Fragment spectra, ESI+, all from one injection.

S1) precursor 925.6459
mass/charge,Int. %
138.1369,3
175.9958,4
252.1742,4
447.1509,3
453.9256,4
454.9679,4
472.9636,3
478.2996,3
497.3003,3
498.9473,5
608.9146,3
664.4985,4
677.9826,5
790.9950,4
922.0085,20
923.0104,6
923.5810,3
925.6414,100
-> Ion formula probably C46H94NaO16+. This ion alone may not settle the call. Elutes at 7.6 min.

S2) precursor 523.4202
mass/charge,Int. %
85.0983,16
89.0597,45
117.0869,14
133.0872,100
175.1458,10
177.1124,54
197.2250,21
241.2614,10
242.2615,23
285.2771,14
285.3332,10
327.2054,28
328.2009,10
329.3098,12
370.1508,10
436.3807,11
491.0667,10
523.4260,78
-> By mass alone: 89.0597 C4H9O2+. Often a marker: 89.0597 (polyethylene glycol unit); isomers are possible. Formula: undetermined. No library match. Elutes at 7.1 min.

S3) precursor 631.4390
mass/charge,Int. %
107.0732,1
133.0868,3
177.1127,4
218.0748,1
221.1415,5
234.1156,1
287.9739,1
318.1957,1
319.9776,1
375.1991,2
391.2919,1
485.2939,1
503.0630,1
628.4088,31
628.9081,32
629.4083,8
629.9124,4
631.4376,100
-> Ion formula probably C32H64NaO10+. Elutes at 7.4 min.

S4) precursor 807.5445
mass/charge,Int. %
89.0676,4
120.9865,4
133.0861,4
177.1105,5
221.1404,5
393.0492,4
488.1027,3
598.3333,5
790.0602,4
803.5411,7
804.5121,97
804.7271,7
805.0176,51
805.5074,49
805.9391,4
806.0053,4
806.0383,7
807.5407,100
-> Ion formula probably C40H80NaO14+. This ion alone may not settle the call. Much of the strong signal is not assigned to this ion. Elutes at 7.3 min.

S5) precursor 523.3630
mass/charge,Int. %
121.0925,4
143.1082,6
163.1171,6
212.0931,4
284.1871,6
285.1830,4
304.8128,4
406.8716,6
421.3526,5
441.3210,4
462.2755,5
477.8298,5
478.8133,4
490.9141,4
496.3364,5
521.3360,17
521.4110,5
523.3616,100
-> Ion formula probably C28H52NaO7+. A better scan would help confirm this. Elutes at 7.6 min.

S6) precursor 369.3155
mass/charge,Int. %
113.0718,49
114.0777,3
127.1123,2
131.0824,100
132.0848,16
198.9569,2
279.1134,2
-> Ion formula probably C26H41O+. May be an in-source fragment. Much of the strong signal is not assigned to this ion. Elutes at 7.4 min.

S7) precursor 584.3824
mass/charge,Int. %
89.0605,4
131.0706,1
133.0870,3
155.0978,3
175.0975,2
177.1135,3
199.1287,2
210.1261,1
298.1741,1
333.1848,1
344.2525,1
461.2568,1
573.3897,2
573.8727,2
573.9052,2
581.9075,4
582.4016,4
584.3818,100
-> By mass alone: 131.0706 C6H11O3+. Formula: undetermined. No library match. Elutes at 7.5 min.

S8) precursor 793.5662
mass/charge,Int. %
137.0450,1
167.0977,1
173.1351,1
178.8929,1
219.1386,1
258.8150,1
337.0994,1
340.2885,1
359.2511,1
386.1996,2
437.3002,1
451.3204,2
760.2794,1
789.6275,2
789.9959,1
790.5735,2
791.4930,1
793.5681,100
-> Ion formula probably C40H82NaO13+. This ion alone may not settle the call. Elutes at 7.6 min.

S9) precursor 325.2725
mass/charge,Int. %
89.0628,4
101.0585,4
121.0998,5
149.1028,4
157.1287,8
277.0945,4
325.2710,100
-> Ion formula probably C18H38NaO3+. This ion alone may not settle the call. Elutes at 7.2 min.

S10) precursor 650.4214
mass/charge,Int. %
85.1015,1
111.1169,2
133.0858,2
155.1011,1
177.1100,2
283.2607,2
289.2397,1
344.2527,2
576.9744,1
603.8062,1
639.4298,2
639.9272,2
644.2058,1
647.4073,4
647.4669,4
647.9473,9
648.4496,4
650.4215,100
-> By mass alone: 133.0858 C6H13O3+, 111.1169 C8H15+, 85.1015 C6H13+. Often a marker: 133.0858 (polyethylene glycol unit); isomers are possible. Formula: undetermined. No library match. Elutes at 7.4 min.

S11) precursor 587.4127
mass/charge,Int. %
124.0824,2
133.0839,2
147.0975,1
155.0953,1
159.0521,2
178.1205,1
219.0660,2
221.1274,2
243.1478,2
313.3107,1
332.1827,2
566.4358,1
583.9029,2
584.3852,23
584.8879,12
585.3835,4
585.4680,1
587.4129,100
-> Ion formula probably C30H60NaO9+. A better scan would help confirm this. Elutes at 7.4 min.

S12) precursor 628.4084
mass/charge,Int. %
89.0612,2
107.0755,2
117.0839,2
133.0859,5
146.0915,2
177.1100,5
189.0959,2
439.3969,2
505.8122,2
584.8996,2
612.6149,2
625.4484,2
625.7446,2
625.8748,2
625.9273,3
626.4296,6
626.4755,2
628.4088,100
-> Ion formula probably C30H62NO10S+. A better scan would help confirm this. Elutes at 7.5 min.

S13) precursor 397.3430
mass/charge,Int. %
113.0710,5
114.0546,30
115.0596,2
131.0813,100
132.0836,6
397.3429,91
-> Likely formula C23H44N2O3 ([M+H]+, ion C23H45N2O3+). (p = 0.79). Elutes at 7.3 min.
Chance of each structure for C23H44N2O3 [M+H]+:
16% CCCCCCCCCCCCCCCCCC(=O)NCCN1CCOC1=O (in silico)
84% none of these
Peak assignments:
397.3429: C23H45N2O3+ (precursor)
131.0813: C5H11N2O2+
114.0546: C5H8NO2+
113.0710: C5H9N2O+

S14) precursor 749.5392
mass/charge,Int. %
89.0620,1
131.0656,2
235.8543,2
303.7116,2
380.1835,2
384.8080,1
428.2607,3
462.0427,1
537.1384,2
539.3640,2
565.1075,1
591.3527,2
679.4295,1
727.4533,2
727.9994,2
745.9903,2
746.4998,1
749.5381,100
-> Ion formula probably C38H78NaO12+. This ion alone may not settle the call. Elutes at 7.6 min.

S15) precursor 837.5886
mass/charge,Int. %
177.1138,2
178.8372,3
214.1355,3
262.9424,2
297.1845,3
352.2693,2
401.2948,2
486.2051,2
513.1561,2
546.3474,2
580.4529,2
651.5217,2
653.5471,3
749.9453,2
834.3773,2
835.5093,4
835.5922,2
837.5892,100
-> Ion formula probably C42H86NaO14+. This ion alone may not settle the call. Elutes at 7.6 min.

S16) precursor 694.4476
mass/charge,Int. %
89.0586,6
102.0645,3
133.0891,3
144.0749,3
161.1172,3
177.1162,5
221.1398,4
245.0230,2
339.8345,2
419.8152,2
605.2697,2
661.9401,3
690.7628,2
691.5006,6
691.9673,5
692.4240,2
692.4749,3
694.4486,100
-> By mass alone: 161.1172 C8H17O3+. Formula: undetermined. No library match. Elutes at 7.4 min.

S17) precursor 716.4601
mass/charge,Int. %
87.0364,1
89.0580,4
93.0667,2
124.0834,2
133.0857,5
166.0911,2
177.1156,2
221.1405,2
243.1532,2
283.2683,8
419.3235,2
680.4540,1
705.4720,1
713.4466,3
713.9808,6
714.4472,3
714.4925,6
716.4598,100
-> Ion formula probably C34H70NO12S+. Elutes at 7.4 min.

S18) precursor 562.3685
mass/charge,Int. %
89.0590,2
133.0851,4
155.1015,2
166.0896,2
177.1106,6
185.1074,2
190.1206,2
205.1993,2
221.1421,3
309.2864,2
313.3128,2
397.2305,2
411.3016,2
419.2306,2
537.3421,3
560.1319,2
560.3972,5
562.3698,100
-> By mass alone: 89.0590 C4H9O2+. Often a marker: 89.0590 (polyethylene glycol unit); isomers are possible. Formula: undetermined. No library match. Elutes at 7.5 min.

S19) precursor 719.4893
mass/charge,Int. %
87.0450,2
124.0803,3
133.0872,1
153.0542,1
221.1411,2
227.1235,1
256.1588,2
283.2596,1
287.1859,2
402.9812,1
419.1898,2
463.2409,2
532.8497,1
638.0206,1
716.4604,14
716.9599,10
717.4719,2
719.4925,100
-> Ion formula probably C36H72NaO12+. A better scan would help confirm this. Elutes at 7.3 min.

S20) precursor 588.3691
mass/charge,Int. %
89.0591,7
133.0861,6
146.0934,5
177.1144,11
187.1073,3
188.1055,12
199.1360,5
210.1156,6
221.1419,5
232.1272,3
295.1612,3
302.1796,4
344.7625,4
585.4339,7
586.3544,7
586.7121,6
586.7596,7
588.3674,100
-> By mass alone: 133.0861 C6H13O3+, 89.0591 C4H9O2+. Often a marker: 133.0861 (polyethylene glycol unit), 89.0591 (polyethylene glycol unit); isomers are possible. Formula: undetermined. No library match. Elutes at 7.2 min.

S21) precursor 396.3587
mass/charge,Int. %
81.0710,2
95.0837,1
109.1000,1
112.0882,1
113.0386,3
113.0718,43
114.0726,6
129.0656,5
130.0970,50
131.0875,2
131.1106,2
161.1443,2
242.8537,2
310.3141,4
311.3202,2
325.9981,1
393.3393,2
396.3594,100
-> Ion formula probably C23H46N3O2+. A better scan would help confirm this. (p = 0.79). Elutes at 7.2 min.
Peak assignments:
396.3594: C23H46N3O2+ (precursor)
130.0970: C5H12N3O+
129.0656: C5H9N2O2+
113.0386: C9H5+

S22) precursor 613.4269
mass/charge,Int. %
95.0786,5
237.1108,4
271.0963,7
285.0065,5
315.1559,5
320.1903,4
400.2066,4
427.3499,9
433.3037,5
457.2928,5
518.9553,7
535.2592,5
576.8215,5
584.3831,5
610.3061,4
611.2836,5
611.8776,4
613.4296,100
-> Ion formula probably C32H62NaO9+. A better scan would help confirm this. Elutes at 7.5 min.

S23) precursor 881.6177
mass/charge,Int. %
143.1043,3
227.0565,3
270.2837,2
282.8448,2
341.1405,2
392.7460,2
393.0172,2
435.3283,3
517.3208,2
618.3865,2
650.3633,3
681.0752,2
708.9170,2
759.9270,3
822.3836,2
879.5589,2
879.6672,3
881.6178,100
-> Ion formula probably C44H90NaO15+. This ion alone may not settle the call. Elutes at 7.6 min.

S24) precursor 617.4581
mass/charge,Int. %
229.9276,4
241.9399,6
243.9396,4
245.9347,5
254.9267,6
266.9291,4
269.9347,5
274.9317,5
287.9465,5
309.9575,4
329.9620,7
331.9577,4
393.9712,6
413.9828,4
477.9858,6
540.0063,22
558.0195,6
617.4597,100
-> Ion formula probably C32H66NaO9+. This ion alone may not settle the call. Elutes at 7.7 min.

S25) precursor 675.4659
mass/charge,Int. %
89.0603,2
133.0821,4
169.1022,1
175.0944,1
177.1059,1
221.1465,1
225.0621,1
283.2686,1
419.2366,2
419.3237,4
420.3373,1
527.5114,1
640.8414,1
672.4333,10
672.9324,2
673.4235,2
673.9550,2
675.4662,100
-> Ion formula probably C34H68NaO11+. A better scan would help confirm this. Elutes at 7.4 min.
